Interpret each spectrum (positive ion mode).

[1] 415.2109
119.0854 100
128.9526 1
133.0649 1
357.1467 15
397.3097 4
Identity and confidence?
Tentative composition C24H31O6+. Estimated probability 0.51. tR 260 s.
Peak assignments: 119.0854 C9H11+
Candidates for C24H30O6 [M+H]+, with the chance of each: CCc1ccc(C2OC3COC(c4ccc(CC)cc4)OC3C(C(O)CO)O2)cc1: 19% | Dimethyldibenzylidene sorbitol, Cc1ccc(C2OC3COC(c4ccc(C)c(C)c4)OC3C(C(O)CO)O2)cc1C: 5% | none of these: 76%

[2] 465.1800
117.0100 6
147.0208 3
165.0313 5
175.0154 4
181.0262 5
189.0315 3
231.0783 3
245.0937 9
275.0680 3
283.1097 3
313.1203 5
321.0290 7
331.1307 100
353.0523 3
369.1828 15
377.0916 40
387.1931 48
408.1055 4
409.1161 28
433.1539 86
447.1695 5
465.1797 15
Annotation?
Neutral losses: CH4O to 433.1539. Tentative formulas, best first: C20H35O8P2+ (score 0.35, explains 95%). tR 268 s.

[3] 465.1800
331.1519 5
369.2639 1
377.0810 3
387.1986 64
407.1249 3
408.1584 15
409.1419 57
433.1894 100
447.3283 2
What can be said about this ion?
Tentative formulas, best first: C29H25N2O4+ (score 0.67, explains 83%); C21H29N4O6S+ (score 0.08, explains 89%). The first would be C29H24N2O4 as [M+H]+. If C29H25N2O4+: peaks explained: 409.1419 C27H21O4+, 408.1584 C27H22NO3+. tR 269 s.

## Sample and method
Species: Homo sapiens
Acquired on: LTQ Velos ETD
Clinical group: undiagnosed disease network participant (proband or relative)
Method: LC-MS/MS lipidomics positive mode
Material: blood plasma
Dataset: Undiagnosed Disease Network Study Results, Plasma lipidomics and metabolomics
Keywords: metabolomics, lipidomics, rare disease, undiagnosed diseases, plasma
